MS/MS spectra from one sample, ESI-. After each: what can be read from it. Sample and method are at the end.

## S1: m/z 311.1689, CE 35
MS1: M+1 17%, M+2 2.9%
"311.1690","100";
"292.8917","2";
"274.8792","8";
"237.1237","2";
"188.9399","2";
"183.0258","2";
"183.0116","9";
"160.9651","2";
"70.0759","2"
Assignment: Ion C17H27O3S-, likely [M-H]- of C17H28O3S; structure open. Retention 23.3 min.

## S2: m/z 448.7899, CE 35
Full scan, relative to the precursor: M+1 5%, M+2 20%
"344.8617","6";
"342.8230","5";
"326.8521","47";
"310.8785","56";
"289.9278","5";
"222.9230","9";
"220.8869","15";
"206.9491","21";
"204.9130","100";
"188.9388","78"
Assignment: Likely inorganic or metal-containing ion. Estimated probability 0.80. Retention 16.5 min.

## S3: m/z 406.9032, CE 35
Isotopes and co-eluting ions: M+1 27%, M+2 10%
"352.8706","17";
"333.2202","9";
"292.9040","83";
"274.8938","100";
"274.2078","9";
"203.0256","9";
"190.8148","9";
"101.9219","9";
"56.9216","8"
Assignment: Likely inorganic or metal-containing ion. Estimated probability 0.80. Retention 17.6 min.

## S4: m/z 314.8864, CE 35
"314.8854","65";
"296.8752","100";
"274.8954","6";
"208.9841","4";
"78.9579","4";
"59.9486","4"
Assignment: Likely inorganic or metal-containing ion. This scan alone may not settle the call. Estimated probability 0.78. Retention 20.1 min.

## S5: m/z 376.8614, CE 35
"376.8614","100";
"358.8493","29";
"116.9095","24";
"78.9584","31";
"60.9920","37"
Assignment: Likely inorganic or metal-containing ion. Estimated probability 0.65. Retention 17.6 min.

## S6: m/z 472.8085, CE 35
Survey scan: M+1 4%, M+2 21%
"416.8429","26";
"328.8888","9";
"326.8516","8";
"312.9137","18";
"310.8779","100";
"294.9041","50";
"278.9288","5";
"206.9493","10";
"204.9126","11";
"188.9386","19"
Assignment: Likely inorganic or metal-containing ion. Estimated probability 0.80. Retention 16.6 min.

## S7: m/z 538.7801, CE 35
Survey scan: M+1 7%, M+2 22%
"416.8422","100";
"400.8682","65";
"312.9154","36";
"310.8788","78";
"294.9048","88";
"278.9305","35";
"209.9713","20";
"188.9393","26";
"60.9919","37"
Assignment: Likely inorganic or metal-containing ion. Estimated probability 0.80. Retention 16.7 min.

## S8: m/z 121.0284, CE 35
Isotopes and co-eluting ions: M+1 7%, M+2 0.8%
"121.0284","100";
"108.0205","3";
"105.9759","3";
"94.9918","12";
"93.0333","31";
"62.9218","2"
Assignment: Neutral losses: CO to 93.0333. Low-mass fragments fit 108.0205 C4H2N3O-. Retention 24.4 min.

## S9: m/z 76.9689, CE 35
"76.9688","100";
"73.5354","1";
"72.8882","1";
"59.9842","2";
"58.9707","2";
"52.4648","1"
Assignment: Likely inorganic or metal-containing ion. Estimated probability 0.80. Retention 17.0 min.

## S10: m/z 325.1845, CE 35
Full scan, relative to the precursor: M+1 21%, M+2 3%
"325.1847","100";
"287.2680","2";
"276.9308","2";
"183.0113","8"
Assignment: Tentative composition C18H29O3S-. Retention 24.1 min.

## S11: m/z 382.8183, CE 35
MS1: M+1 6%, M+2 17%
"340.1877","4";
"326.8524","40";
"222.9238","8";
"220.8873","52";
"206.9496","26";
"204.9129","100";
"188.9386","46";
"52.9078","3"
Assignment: Likely inorganic or metal-containing ion. Estimated probability 0.80. Retention 16.7 min.

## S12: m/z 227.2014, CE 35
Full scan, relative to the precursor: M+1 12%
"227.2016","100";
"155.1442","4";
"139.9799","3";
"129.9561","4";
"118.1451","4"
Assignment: Tentative composition C14H27O2-. Retention 17.1 min.

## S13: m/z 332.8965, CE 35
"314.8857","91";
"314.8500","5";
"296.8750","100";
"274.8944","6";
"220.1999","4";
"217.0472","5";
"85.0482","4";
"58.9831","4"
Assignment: Likely inorganic or metal-containing ion. Estimated probability 0.80. Retention 20.3 min.

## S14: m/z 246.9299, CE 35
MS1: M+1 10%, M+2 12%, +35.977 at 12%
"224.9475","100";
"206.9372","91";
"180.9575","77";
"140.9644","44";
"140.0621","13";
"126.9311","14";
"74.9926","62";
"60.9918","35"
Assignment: Likely inorganic or metal-containing ion. Estimated probability 0.80. Retention 21.6 min.

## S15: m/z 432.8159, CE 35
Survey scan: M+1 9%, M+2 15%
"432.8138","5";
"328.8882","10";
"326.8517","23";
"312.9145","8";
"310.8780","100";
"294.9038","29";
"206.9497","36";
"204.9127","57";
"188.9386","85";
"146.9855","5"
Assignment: Likely inorganic or metal-containing ion. Estimated probability 0.80. Retention 16.5 min.

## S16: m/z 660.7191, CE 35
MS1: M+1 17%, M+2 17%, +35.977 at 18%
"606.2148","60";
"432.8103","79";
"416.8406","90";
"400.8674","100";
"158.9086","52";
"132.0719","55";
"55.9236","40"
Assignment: Likely inorganic or metal-containing ion. Estimated probability 0.65. Retention 16.7 min.

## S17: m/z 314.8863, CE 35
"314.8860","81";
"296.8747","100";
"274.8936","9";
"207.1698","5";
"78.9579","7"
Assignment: Likely inorganic or metal-containing ion. This scan alone may not settle the call. Estimated probability 0.78. Retention 18.8 min.

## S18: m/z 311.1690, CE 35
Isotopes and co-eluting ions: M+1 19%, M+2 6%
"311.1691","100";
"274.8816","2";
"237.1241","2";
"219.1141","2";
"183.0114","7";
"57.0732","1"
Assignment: Tentative composition C17H27O3S-. Retention 25.1 min.

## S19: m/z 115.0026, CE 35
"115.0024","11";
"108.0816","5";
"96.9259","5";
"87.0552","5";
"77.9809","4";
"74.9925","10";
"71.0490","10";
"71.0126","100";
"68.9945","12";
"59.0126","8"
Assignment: Neutral losses: CO2 to 71.0126. The spectrum may be mixed. Retention 20.5 min.

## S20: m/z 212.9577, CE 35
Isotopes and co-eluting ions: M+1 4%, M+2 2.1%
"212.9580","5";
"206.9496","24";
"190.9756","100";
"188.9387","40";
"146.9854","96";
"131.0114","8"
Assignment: Likely inorganic or metal-containing ion. Estimated probability 0.65. Retention 16.4 min.

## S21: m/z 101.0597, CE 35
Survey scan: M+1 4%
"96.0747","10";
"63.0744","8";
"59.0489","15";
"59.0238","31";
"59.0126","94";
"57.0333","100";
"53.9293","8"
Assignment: Neutral losses: C2H2O to 59.0489, C3H6 to 59.0126. Retention 23.5 min.

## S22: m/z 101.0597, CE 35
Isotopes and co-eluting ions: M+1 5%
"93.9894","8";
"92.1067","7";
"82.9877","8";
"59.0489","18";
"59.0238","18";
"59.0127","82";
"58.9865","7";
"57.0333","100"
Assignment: Neutral losses: C2H2O to 59.0489, C3H6 to 59.0127. Retention 24.9 min.

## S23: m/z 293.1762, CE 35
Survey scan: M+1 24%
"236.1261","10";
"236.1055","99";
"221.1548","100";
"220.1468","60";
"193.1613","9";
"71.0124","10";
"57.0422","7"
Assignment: Tentative composition C17H25O4-. The call may need more than this one scan. Retention 25.6 min.

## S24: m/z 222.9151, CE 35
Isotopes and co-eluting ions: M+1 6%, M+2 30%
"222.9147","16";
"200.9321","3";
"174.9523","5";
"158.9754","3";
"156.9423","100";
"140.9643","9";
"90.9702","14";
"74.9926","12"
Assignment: Likely inorganic or metal-containing ion. Estimated probability 0.80. Retention 17.4 min.

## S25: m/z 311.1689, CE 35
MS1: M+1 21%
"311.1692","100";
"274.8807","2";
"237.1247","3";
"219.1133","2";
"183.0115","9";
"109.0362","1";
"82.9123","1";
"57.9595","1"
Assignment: Tentative composition C17H27O3S-. This scan alone may not settle the call. Retention 25.6 min.

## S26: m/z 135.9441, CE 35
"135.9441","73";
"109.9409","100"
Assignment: Likely inorganic or metal-containing ion. Estimated probability 0.65. Retention 25.8 min.

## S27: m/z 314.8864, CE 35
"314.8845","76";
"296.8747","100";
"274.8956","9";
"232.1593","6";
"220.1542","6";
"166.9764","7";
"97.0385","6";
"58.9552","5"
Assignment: Likely inorganic or metal-containing ion. Estimated probability 0.65. Retention 18.4 min.

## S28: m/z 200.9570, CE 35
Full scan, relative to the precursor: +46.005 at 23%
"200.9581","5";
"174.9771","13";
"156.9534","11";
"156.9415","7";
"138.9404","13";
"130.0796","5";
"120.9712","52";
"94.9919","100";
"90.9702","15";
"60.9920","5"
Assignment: Likely inorganic or metal-containing ion. Estimated probability 0.80. Retention 19.1 min.

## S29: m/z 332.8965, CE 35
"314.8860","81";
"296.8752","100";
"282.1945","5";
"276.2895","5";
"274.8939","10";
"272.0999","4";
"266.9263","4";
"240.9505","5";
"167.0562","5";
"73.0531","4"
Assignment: Likely inorganic or metal-containing ion. Estimated probability 0.80. Retention 18.8 min.

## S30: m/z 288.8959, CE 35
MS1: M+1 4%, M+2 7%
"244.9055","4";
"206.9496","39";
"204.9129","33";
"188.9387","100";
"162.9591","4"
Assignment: Likely inorganic or metal-containing ion. Estimated probability 0.80. Retention 16.4 min.

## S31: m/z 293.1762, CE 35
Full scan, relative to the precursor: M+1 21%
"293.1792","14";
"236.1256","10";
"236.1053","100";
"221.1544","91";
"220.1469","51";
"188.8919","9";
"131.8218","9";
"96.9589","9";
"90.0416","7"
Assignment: Tentative composition C17H25O4-. The call may need more than this one scan. Retention 25.0 min.

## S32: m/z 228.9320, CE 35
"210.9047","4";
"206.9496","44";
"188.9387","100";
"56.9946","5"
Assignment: Likely inorganic or metal-containing ion. Estimated probability 0.80. Retention 19.6 min.

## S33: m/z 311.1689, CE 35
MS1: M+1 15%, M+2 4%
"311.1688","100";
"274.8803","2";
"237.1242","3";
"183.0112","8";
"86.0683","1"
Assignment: Tentative composition C17H27O3S-. Retention 24.7 min.

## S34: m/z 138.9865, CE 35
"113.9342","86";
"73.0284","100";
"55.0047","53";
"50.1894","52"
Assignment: Tentative composition C6H3O2S-. Some main peaks are unassigned, so the spectrum may be mixed. The spectrum may be mixed. Retention 26.4 min.

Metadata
Source: Mus musculus
MS platform: Thermo Q Exactive Orbitrap
Time: embryonic day 10
Material: fetal heart
Treatment: 13C-glucose infusion of dam for 3 hours
Genotype: Akita diabetic dam
Health: diabetic pregnancy (hyperglycemic)
Title: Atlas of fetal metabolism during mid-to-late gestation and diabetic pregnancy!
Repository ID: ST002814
